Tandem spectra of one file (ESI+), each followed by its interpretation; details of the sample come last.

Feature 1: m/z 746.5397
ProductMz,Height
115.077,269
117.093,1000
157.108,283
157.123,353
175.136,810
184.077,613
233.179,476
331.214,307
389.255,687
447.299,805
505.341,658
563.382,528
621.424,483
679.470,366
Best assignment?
Low-mass fragments fit 117.093 C6H13O2+. Candidate ion formulas, none certain: C40H76NO11+, score 0.20. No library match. Eluted at 565 s.

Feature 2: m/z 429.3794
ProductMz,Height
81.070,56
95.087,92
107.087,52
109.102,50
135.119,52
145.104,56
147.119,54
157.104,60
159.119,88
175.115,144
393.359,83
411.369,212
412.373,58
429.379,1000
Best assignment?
Losses from the precursor: H2O to 411.369, 2 H2O to 393.359. Low-mass fragments fit 109.102 C8H13+, 107.087 C8H11+, 95.087 C7H11+, 81.070 C6H9+. No formula scored well. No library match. Eluted at 566 s.

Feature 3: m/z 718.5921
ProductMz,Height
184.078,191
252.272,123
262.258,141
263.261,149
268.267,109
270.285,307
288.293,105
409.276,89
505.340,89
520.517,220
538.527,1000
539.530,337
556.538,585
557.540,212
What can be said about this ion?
C40H80NO9+; most likely C40H79NO9 as [M+H]+. No structure assigned. This scan alone may not settle the call. Eluted at 572 s.
Assigned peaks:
- 184.078 C12H10NO+
- 288.293 C17H38NO2+
- 409.276 C20H41O8+
- 505.340 C26H49O9+
- 556.538 C38H70NO+

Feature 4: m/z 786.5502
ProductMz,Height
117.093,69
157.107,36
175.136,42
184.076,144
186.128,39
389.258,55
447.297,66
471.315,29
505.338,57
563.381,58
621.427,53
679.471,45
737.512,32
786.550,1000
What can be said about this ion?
Low-mass fragments fit 117.093 C6H13O2+. No formula scored well. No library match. Eluted at 576 s.

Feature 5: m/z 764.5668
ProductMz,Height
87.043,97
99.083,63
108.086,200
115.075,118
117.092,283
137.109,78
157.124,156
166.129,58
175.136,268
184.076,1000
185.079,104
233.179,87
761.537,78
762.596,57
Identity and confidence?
Tentatively the lipid PC O-36:6 (C44H78NO7P, [M+H]+). This scan alone may not settle the call. Eluted at 577 s.
Assigned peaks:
- 87.043 C4H7O2+
- 115.075 C6H11O2+
- 117.092 C6H13O2+
- 184.076 C12H10NO+

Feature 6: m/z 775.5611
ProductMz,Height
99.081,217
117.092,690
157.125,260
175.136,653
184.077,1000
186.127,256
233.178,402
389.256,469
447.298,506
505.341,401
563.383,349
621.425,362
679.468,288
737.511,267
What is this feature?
Low-mass fragments fit 117.092 C6H13O2+. No formula scored well. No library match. Eluted at 578 s.

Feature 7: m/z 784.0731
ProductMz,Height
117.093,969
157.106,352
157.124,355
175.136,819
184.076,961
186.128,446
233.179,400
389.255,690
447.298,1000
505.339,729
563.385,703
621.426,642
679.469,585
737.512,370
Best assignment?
Low-mass fragments fit 157.124 C9H17O2+. No formula scored well. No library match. Eluted at 578 s.

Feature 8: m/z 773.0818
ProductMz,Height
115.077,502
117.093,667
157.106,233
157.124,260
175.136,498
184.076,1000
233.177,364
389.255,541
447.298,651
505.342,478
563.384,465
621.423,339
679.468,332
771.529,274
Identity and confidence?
Low-mass fragments fit 157.124 C9H17O2+, 117.093 C6H13O2+, 115.077 C6H11O2+. No formula scored well. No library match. Eluted at 581 s.

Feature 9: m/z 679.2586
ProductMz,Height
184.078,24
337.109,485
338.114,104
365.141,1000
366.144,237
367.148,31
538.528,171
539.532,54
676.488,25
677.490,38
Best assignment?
Candidate ion formulas, none certain: C33H43O15+, score 0.43. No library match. Eluted at 585 s.

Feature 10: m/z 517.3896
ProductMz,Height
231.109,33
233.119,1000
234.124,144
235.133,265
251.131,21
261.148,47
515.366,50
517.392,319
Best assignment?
C30H54NaO5+; most likely C30H54O5 as [M+Na]+. No structure assigned. This scan alone may not settle the call. Eluted at 585 s.
Assigned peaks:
- 233.119 C14H17O3+
- 235.133 C14H19O3+
- 517.392 C30H54NaO5+ (precursor)

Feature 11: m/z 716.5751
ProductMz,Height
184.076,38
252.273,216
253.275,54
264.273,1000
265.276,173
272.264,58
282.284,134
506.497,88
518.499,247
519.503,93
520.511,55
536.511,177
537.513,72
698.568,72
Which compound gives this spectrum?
The ion is C40H78NO9+. Some main peaks are unassigned, so the spectrum may be mixed. Eluted at 587 s.

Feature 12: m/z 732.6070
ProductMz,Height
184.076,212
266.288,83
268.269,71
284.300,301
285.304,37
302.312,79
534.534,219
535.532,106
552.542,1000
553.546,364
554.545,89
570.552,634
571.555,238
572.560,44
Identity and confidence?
C41H82NO9+; most likely C41H81NO9 as [M+H]+. No structure assigned. This scan alone may not settle the call. Eluted at 588 s.
Assigned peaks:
- 184.076 C12H10NO+

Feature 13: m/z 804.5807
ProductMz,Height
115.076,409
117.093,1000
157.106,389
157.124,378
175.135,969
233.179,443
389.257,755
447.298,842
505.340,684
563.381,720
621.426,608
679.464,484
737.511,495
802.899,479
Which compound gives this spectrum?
Low-mass fragments fit 117.093 C6H13O2+. No formula scored well. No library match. Eluted at 589 s.

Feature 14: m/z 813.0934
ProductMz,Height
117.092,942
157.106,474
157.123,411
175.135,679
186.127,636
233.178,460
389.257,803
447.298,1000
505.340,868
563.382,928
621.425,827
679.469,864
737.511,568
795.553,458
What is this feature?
Low-mass fragments fit 117.092 C6H13O2+. No formula scored well. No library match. Eluted at 591 s.

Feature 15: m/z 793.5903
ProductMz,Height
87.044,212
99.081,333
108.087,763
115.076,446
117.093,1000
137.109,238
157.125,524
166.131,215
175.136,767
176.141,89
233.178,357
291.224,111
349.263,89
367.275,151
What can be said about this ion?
Low-mass fragments fit 137.109 C8H13N2+, 117.093 C6H13O2+, 87.044 C4H7O2+. No formula scored well. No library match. Eluted at 592 s.

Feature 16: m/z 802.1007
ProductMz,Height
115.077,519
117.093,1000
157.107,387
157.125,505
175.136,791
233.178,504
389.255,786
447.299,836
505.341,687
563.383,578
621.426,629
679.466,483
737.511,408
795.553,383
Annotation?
Low-mass fragments fit 117.093 C6H13O2+, 115.077 C6H11O2+. No formula scored well. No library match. Eluted at 593 s.

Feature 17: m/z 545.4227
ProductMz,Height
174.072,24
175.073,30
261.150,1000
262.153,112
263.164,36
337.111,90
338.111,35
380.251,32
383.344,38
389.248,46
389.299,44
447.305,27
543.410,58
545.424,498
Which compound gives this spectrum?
C32H58NaO5+; most likely C32H58O5 as [M+Na]+. No structure assigned. Eluted at 595 s.
Assigned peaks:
- 261.150 C16H21O3+
- 389.299 C23H42NaO3+
Chance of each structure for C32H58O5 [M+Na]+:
- CCCCCCCCCCCCCCCCCC(=O)OC1CCC(C)C23OC(C)C(CC(O)C12C)C3O (in silico): 0.04
- CCCCCCCCCCCCCCCCCC(=O)OC1CCC(O)C2CC(=O)OC(C)CCCCC12 (in silico): 0.03
- CCCCCCCCCCCCCCCCCOC1OC2OC3(C)CCC4C(C)CCC(C1C)C24OO3 (in silico): 0.03
- not listed: 0.90

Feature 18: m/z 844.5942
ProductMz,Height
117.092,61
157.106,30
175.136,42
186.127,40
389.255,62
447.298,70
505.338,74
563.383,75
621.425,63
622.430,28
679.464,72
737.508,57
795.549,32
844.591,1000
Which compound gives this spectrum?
No formula scored well. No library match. Eluted at 603 s.

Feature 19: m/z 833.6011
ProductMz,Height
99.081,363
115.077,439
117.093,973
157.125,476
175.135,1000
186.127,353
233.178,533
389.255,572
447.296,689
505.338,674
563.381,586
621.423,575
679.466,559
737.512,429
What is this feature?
Low-mass fragments fit 117.093 C6H13O2+. No formula scored well. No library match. Eluted at 603 s.

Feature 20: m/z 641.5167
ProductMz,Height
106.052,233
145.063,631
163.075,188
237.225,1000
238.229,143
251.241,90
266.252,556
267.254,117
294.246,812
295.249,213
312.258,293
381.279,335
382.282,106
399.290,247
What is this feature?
Tentative composition C36H69N2O7+. This scan alone may not settle the call. Some main peaks are unassigned, so the spectrum may be mixed. Eluted at 611 s.

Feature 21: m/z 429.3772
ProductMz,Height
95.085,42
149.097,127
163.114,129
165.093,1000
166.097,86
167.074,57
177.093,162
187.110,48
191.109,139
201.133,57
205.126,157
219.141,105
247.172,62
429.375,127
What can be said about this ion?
Tentative composition C29H49O2+. This scan alone may not settle the call. Some main peaks are unassigned, so the spectrum may be mixed. Eluted at 614 s.

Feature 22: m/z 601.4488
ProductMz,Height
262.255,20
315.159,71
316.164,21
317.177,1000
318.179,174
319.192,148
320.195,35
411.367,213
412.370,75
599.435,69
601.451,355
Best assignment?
Candidate ion formulas, none certain: C37H61O6+, score 0.18. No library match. Eluted at 614 s.

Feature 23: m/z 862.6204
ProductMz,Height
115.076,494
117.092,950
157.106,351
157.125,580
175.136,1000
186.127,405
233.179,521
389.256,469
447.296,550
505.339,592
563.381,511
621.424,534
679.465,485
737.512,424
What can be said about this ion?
No formula scored well. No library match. Eluted at 616 s.

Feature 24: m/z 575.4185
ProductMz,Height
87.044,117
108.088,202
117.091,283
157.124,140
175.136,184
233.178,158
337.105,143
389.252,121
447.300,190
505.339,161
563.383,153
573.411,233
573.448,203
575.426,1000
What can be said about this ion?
Low-mass fragments fit 87.044 C4H7O2+. No formula scored well. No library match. Eluted at 616 s.

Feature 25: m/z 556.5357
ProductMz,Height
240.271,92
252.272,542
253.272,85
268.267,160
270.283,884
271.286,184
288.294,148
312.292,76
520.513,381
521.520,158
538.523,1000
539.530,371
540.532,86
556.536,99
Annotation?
C34H70NO4+; most likely C34H69NO4 as [M+H]+. No structure assigned. Eluted at 617 s.

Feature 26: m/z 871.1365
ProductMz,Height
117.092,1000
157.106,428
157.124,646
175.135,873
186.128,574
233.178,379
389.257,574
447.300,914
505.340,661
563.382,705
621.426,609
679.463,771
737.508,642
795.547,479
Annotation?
Low-mass fragments fit 157.124 C9H17O2+. No formula scored well. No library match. Eluted at 619 s.

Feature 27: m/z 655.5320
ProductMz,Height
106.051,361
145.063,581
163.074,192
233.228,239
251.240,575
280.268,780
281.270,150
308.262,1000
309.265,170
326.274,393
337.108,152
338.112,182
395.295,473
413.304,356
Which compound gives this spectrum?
Tentative composition C37H71N2O7+. This scan alone may not settle the call. Eluted at 622 s.

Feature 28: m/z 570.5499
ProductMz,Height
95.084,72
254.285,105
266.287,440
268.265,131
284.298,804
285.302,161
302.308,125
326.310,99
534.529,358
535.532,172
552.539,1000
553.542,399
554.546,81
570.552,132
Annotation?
Tentatively the lipid Cer 35:0;O3 (C35H71NO4, [M+H]+). Eluted at 633 s.
Assigned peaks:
- 95.084 C7H11+
- 254.285 C17H36N+
- 266.287 C18H36N+
- 268.265 C17H34NO+
- 302.308 C18H40NO2+
- 534.529 C35H68NO2+
- 552.539 C35H70NO3+
- 570.552 C35H72NO4+ (precursor)

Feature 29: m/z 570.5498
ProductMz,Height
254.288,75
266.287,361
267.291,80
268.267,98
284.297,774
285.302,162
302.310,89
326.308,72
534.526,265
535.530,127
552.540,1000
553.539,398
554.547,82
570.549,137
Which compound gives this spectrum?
Tentatively the lipid Cer 35:0;O3 (C35H71NO4, [M+H]+). Eluted at 635 s.
Assigned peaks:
- 266.287 C18H36N+
- 284.297 C18H38NO+
- 326.308 C20H40NO2+
- 534.526 C35H68NO2+
- 552.540 C35H70NO3+
- 570.549 C35H72NO4+ (precursor)

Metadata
Species: Homo sapiens
MS platform: maXis
Study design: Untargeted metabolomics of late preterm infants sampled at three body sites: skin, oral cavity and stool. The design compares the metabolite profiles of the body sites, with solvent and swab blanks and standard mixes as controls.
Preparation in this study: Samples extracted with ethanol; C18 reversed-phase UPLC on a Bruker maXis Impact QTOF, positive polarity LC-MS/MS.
Material: feces
Method: C18 RP-UPLC maXis Impact positive mode
Clinical group: healthy late preterm infant
Repository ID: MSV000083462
